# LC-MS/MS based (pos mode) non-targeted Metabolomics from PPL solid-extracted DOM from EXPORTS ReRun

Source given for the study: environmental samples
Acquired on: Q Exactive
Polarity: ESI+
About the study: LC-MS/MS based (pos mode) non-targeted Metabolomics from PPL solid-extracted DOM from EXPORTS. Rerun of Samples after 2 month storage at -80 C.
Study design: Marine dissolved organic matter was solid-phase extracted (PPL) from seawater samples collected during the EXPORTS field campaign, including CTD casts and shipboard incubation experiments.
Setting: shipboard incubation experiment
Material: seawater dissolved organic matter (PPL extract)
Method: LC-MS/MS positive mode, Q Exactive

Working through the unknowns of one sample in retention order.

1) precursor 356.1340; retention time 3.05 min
57.0706, 89 "C4H9+" | 69.0341, 53 "C4H5O+" | 74.0970, 999 "C4H12N+" |
114.0916, 574 "C6H12NO+" | 159.0810, 48 "C11H11O+" | 208.1325, 62 |
218.1198, 172 | 232.0975, 47 "C13H14NO3+" | 278.1020, 72 |
292.1195, 64 "C15H18NO5+" | 293.1015, 60 | 306.0974, 45 "C15H16NO6+" |
310.1295, 43 "C15H20NO6+" | 320.1135, 76 "C16H18NO6+" | 321.0966, 64 |
321.1335, 47 | 338.1221, 82 | 356.1339, 54 "precursor"
What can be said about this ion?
Tentative composition C16H22NO8+.

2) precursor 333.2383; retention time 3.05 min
74.0971, 888 "C4H12N+" | 114.0916, 999 "C6H12NO+" | 143.0853, 156 "C11H11+" |
157.1011, 174 "C12H13+" | 171.0805, 135 "C12H11O+" | 171.1169, 146 "C13H15+" |
185.0961, 188 | 199.0755, 150 | 199.1118, 172 |
213.0910, 154 | 213.1275, 138 | 215.1070, 152 |
227.1069, 198 | 242.1386, 144 | 260.1491, 148 "C12H22NO5+" |
269.1171, 170 | 287.1292, 163 | 315.1255, 181
Best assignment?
Ion C16H33N2O5+, likely [M+NH4]+ of C16H29NO5; structure open. This scan alone may not settle the call.

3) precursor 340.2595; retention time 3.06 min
69.0705, 113 "C5H9+" | 73.0654, 12 | 74.0970, 40 "C4H12N+" |
79.0548, 23 | 96.0812, 472 "C6H10N+" | 97.0652, 30 |
113.1076, 244 "C6H13N2+" | 114.0916, 587 "C6H12NO+" | 115.0755, 22 |
166.0858, 13 | 208.1810, 22 | 209.1647, 838 "C12H21N2O+" |
210.1478, 12 | 226.1913, 113 "C12H24N3O+" | 227.1752, 360 "C12H23N2O2+" |
228.1593, 39 | 322.2485, 999 | 340.2591, 728 "precursor"
What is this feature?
Ion formula C18H34N3O3+; adduct and structure open. Class: Lactams.

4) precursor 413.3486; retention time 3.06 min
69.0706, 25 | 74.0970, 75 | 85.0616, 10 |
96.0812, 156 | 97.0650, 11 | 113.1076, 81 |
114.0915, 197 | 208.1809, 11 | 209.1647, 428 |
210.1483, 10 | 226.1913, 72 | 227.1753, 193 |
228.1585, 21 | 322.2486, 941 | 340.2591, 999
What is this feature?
Fragments with one fitting formula: 114.0915 C6H12NO+, 113.1076 C6H13N2+, 96.0812 C6H10N+, 74.0970 C4H12N+.

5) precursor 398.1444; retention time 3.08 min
74.0970, 999 | 75.1003, 113 | 83.0497, 109 "C5H7O+" |
173.0963, 111 "C12H13O+" | 185.0960, 103 "C13H13O+" | 187.1119, 90 "C13H15O+" |
201.0906, 130 "C13H13O2+" | 203.1068, 93 "C13H15O2+" | 205.0865, 101 "C12H13O3+" |
213.0915, 87 "C14H13O2+" | 215.1069, 112 "C14H15O2+" | 227.1071, 110 "C15H15O2+" |
247.0959, 97 | 257.0800, 134 | 275.0902, 121 |
289.1065, 155 | 317.1025, 144 "C17H17O6+" | 335.1141, 146 "C17H19O7+"
What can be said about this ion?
Tentative composition C18H24NO9+.

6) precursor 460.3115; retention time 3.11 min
57.0705, 104 "C4H9+" | 74.0970, 999 | 87.0441, 31 |
89.0601, 337 "C4H9O2+" | 133.0859, 220 "C6H13O3+" | 177.1129, 30 |
218.8234, 168
Annotation?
Tentative composition C20H46NO10+.

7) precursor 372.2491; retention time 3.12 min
57.0705, 66 "C4H9+" | 69.0705, 38 | 74.0970, 687 "C4H12N+" |
96.0811, 39 | 97.0654, 29 | 114.0916, 999 "C6H12NO+" |
131.1178, 70 "C6H15N2O+" | 189.0903, 27 | 218.0397, 43 |
218.0665, 47 | 227.1752, 557 "C12H23N2O2+" | 228.1592, 168 "C12H22NO3+" |
244.2021, 34 | 309.0965, 29 | 319.1166, 29 |
337.0898, 34 | 337.1294, 30 | 354.2375, 42
Identity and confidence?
Ion C18H34N3O5+, likely [M+H]+ of C18H33N3O5; structure open.

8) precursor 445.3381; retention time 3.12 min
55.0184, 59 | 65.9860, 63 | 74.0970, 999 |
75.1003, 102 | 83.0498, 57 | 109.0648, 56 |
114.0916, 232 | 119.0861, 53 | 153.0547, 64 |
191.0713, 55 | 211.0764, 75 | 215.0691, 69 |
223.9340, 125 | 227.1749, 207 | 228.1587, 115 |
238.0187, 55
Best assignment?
Fragments with one fitting formula: 153.0547 C8H9O3+, 119.0861 C9H11+, 114.0916 C6H12NO+, 109.0648 C7H9O+, 83.0498 C5H7O+, 74.0970 C4H12N+, 55.0184 C3H3O+. Tentative formulas, best first: C22H45N4O5+ (70% of fragment height).

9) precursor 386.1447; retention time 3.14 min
57.0704, 101 "C4H9+" | 74.0970, 999 | 83.0495, 23 |
147.0807, 23 | 189.0919, 28 | 190.1590, 53 "C13H20N+" |
213.0907, 31 | 219.1889, 43 | 219.2137, 25 |
245.0796, 26 | 277.1082, 24 | 305.1002, 40 |
305.1371, 32 | 323.1118, 40 | 333.0951, 37 |
333.1352, 25 | 351.1043, 29 | 351.1447, 25
Annotation?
Tentative composition C17H24NO9+. This scan alone may not settle the call.

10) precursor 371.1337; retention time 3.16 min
57.0706, 135 "C4H9+" | 74.0971, 999 | 83.0495, 131 "C5H7O+" |
109.0649, 124 "C7H9O+" | 135.0807, 128 "C9H11O+" | 145.1015, 125 "C11H13+" |
149.0592, 134 "C9H9O2+" | 159.0807, 153 "C11H11O+" | 173.0965, 147 "C12H13O+" |
175.0750, 136 "C11H11O2+" | 215.1071, 118 "C14H15O2+" | 219.1006, 137 |
229.0854, 127 | 243.1008, 117 | 267.0315, 193 |
271.0962, 176 "C16H15O4+" | 289.1077, 157 "C16H17O5+" | 353.0328, 276
What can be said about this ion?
Ion C17H23O9+, likely [M+H]+ of C17H22O9; structure open.

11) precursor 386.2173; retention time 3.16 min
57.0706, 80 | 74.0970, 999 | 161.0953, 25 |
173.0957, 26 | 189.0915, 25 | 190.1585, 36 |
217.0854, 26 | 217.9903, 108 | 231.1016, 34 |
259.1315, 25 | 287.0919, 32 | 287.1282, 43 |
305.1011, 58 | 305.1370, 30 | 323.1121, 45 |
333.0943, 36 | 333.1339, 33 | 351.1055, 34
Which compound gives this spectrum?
Fragments with one fitting formula: 74.0970 C4H12N+. Tentative formulas, best first: C19H32NO7+ (29% of fragment height).

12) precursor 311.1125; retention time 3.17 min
89.0600, 227 "C4H9O2+" | 138.0914, 999 | 145.1013, 244 "C11H13+" |
149.0963, 770 "C10H13O+" | 159.0806, 250 "C11H11O+" | 161.0962, 259 "C11H13O+" |
173.0967, 313 "C12H13O+" | 177.0912, 342 "C11H13O2+" | 201.0905, 268 |
205.0858, 442 "C12H13O3+" | 218.0915, 419 | 219.1007, 420 |
229.0849, 266 | 247.0947, 308 | 248.1280, 276 |
265.1064, 266 | 266.1385, 995 | 293.1467, 253
Identity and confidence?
Ion C15H19O7+, likely [M+H]+ of C15H18O7; structure open.

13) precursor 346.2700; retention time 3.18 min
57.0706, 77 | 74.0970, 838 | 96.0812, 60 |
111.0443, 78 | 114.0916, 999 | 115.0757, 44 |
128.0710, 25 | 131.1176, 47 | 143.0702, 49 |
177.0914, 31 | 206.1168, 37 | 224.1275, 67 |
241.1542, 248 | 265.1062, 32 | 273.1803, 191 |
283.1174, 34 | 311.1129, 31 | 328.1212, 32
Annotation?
Fragments with one fitting formula: 114.0916 C6H12NO+, 111.0443 C6H7O2+, 96.0812 C6H10N+, 74.0970 C4H12N+. Tentative formulas, best first: C17H36N3O4+ (55% of fragment height).

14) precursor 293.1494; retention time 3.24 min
122.0600, 141 "C7H8NO+" | 124.0758, 388 "C7H10NO+" | 131.0855, 83 "C10H11+" |
136.0759, 113 "C8H10NO+" | 145.1009, 87 "C11H13+" | 159.0806, 125 "C11H11O+" |
159.1169, 105 "C12H15+" | 161.0960, 92 "C11H13O+" | 173.0959, 149 "C12H13O+" |
187.1116, 112 "C13H15O+" | 201.0904, 105 | 218.2481, 86 |
229.0855, 93 "C14H13O3+" | 247.0973, 84 "C14H15O4+" | 247.1431, 131 |
248.1285, 119 "C14H18NO3+" | 275.1367, 131 | 293.1491, 999 "precursor"
Annotation?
Tentative composition C15H21N2O4+. This scan alone may not settle the call.

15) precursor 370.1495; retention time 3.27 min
57.0705, 121 "C4H9+" | 74.0970, 999 "C4H12N+" | 102.0559, 32 |
163.0754, 37 | 163.1119, 31 | 173.0959, 32 |
177.0905, 39 | 218.2781, 151 | 289.1078, 32 |
289.1428, 31 | 303.3319, 32 | 306.1357, 37 |
307.1165, 61 | 324.1455, 31 | 334.1313, 33 |
335.1119, 86 | 352.1404, 71 "C17H22NO7+" | 370.1530, 37 "precursor"
What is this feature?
Tentative composition C17H24NO8+.

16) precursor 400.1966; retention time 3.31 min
57.0705, 101 "C4H9+" | 74.0970, 999 | 109.0648, 36 |
135.0805, 25 | 173.0957, 25 | 215.1064, 27 |
223.1727, 43 | 231.1003, 31 | 261.0733, 25 |
275.0899, 29 | 285.0756, 25 | 293.1019, 25 |
303.0856, 33 | 303.1209, 25 | 321.1320, 39 |
331.1175, 26 | 349.1291, 36 | 367.1393, 30
Identity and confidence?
Tentative composition C19H30NO8+. This scan alone may not settle the call.

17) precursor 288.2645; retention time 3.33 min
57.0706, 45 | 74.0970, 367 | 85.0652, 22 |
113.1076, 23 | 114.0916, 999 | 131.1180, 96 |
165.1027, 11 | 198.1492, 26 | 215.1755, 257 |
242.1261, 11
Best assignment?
Tentative formulas, best first: C15H34N3O2+ (82% of fragment height). If right, neutral C15H33N3O2, [M+H]+. Under C15H34N3O2+: fragments: 215.1755 C11H23N2O2+, 131.1180 C6H15N2O+, 114.0916 C6H12NO+, 74.0970 C4H12N+, 57.0706 C4H9+.

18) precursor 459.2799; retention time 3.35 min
57.0705, 21 | 73.0653, 27 | 74.0971, 215 |
75.1001, 29 | 87.0445, 70 "C4H7O2+" | 89.0602, 999 "C4H9O2+ (piece *CCOCCO)" |
104.0500, 15 | 107.0708, 18 | 117.0910, 16 |
127.8672, 14 | 131.0706, 17 | 133.0860, 295 "C6H13O3+ (piece *CCOCCOCCO)" |
141.0724, 12 | 159.0803, 13 | 175.0742, 13 |
177.0909, 17 | 177.1115, 48 | 303.3202, 23
Identity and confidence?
Likely decaethylene glycol, OCCOCCOCCOCCOCCOCCOCCOCCOCCOCCO (C20H42O11, [M+H]+). Class: Organooxygen compounds.
Ranked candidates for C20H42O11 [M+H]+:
decaethylene glycol, OCCOCCOCCOCCOCCOCCOCCOCCOCCOCCO (0.89)
something else (0.11)

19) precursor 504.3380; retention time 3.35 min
53.0294, 43 | 57.0705, 115 "C4H9+" | 74.0970, 999 |
89.0600, 228 "C4H9O2+" | 110.8957, 53 | 133.0859, 121 "C6H13O3+" |
142.9212, 52 | 224.1007, 80 | 303.3306, 55
Best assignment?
Ion formula C22H50NO11+; adduct and structure open. Class: Organooxygen compounds. This scan alone may not settle the call.

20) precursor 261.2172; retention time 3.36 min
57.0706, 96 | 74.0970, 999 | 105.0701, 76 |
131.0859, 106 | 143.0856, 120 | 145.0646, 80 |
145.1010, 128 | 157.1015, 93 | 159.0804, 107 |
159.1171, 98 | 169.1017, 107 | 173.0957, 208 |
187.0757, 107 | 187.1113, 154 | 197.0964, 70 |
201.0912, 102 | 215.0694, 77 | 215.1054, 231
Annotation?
Fragments with one fitting formula: 74.0970 C4H12N+. Tentative formulas, best first: C13H29N2O3+ (31% of fragment height).

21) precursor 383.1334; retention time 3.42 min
74.0970, 999 | 109.0653, 156 "C7H9O+" | 138.0917, 180 |
161.0963, 179 "C11H13O+" | 173.0960, 172 "C12H13O+" | 187.1119, 162 "C13H15O+" |
189.0908, 176 "C12H13O2+" | 201.0909, 168 "C13H13O2+" | 203.1071, 172 "C13H15O2+" |
213.0908, 178 "C14H13O2+" | 217.0858, 182 "C13H13O3+" | 227.1059, 166 |
231.1015, 171 "C14H15O3+" | 245.1180, 178 "C15H17O3+" | 273.1119, 249 "C16H17O4+" |
291.1240, 181 "C16H19O5+" | 301.1076, 222 "C17H17O5+" | 319.1189, 234 "C17H19O6+"
Identity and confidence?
Ion C18H23O9+, likely [M+H]+ of C18H22O9; structure open.

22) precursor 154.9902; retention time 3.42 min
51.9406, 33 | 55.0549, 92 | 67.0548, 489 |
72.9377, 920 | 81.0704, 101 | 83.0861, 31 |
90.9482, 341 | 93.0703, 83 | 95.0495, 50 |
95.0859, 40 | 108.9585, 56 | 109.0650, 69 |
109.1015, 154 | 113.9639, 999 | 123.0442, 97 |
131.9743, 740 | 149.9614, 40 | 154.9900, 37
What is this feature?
Likely iron adduct ion: FeC4H7N2O+.

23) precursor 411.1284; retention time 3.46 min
74.0971, 999 | 135.0805, 133 "C9H11O+" | 173.0959, 142 "C12H13O+" |
199.1113, 139 "C14H15O+" | 201.0903, 135 | 215.1064, 133 "C14H15O2+" |
219.1361, 239 | 227.1066, 152 "C15H15O2+" | 231.1018, 138 "C14H15O3+" |
241.0864, 155 "C15H13O3+" | 241.1210, 132 | 269.1168, 139 |
273.1130, 132 "C16H17O4+" | 287.0904, 140 | 301.1057, 179 |
329.1010, 136 | 347.1137, 197 "C18H19O7+" | 393.1195, 152 "C19H21O9+"
What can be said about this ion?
Ion C19H23O10+, likely [M+H]+ of C19H22O10; structure open.

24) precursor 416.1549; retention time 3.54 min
57.0705, 107 "C4H9+" | 74.0970, 999 | 152.1077, 22 |
189.0914, 32 | 194.1172, 35 | 201.0922, 24 |
229.0845, 23 | 245.1167, 21 | 261.1115, 28 |
275.0895, 24 | 289.1080, 27 | 303.3338, 31 |
317.1018, 35 | 335.1118, 31 | 335.1518, 24 |
345.0926, 24 | 363.1470, 32 | 381.1144, 35
Which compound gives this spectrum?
Tentative composition C18H26NO10+. This scan alone may not settle the call.

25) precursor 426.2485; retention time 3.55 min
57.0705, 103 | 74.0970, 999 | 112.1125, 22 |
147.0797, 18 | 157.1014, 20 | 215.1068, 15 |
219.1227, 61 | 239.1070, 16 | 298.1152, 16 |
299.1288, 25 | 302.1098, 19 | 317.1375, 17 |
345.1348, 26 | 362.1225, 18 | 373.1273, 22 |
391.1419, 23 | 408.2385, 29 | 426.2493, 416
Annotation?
Tentative formulas, best first: C22H36NO7+ (58% of fragment height). Under C22H36NO7+: peaks explained: 219.1227 C10H19O5+, 74.0970 C4H12N+, 57.0705 C4H9+.
